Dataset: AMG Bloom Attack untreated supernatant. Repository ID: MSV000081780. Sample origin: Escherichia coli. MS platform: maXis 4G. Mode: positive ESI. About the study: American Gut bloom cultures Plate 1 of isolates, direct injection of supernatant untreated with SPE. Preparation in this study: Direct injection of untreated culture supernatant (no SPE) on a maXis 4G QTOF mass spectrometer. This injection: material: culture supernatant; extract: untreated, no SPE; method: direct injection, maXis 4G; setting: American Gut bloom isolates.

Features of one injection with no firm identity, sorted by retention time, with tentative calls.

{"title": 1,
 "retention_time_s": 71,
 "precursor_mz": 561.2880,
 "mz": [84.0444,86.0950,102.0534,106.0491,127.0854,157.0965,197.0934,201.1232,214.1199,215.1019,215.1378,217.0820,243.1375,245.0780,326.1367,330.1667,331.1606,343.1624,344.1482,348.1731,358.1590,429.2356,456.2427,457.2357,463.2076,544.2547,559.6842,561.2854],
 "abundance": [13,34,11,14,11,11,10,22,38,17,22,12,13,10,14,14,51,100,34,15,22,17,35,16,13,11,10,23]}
Ion C23H41N6O10+, likely [M+H]+ of C23H40N6O10; structure open.
Peaks:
- 84.0444: C4H6NO+
- 106.0491: C3H8NO3+
- 157.0965: C7H13N2O2+
- 201.1232: C9H17N2O3+
- 215.1019: C9H15N2O4+
- 243.1375: C16H19O2+
- 245.0780: C10H9N6O2+
- 326.1367: C16H22O7+•
- 330.1667: C14H24N3O6+
- 348.1731: C9H26N5O9+
- 463.2076: C21H29N5O7+•
- 561.2854: C23H41N6O10+ precursor

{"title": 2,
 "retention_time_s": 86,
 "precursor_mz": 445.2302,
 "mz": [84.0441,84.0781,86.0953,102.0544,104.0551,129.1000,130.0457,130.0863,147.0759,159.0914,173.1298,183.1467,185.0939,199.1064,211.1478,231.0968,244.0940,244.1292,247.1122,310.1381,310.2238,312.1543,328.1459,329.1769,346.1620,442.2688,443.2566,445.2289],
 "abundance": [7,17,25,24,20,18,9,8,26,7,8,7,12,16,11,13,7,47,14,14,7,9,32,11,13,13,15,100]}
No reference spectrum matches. No confident formula. Small ions: 159.0914 C10H11N2+, 147.0759 C5H11N2O3+, 130.0863 C6H12NO2+, 102.0544 C4H8NO2+, 84.0441 C4H6NO+. Possible markers: 84.0441 (glutamate or glutamine fragment).

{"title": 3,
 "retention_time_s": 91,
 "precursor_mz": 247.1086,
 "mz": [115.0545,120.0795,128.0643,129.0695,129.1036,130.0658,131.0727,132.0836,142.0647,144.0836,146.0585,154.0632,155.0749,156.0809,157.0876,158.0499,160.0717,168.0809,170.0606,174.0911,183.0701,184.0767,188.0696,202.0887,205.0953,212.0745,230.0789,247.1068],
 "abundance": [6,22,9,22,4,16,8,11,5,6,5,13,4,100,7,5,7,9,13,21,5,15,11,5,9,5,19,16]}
Ion C13H15N2O3+, likely [M+H]+ of C13H14N2O3; structure open.
Structure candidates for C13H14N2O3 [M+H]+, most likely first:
- O=C(O)C1Cc2c([nH]c3ccccc23)C(CO)N1 43%
- 2-amino-5-(1H-indol-3-yl)-4-oxopentanoic acid, NC(CC(=O)Cc1c[nH]c2ccccc12)C(=O)O 4%
- none of these 53%
Peaks:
- 115.0545: C9H7+
- 129.0695: C10H9+
- 130.0658: C9H8N+
- 142.0647: C10H8N+
- 154.0632: C8H10O3+•
- 156.0809: C11H10N+
- 168.0809: C12H10N+
- 170.0606: C11H8NO+
- 174.0911: C11H12NO+
- 188.0696: C11H10NO2+
- 247.1068: C13H15N2O3+ precursor
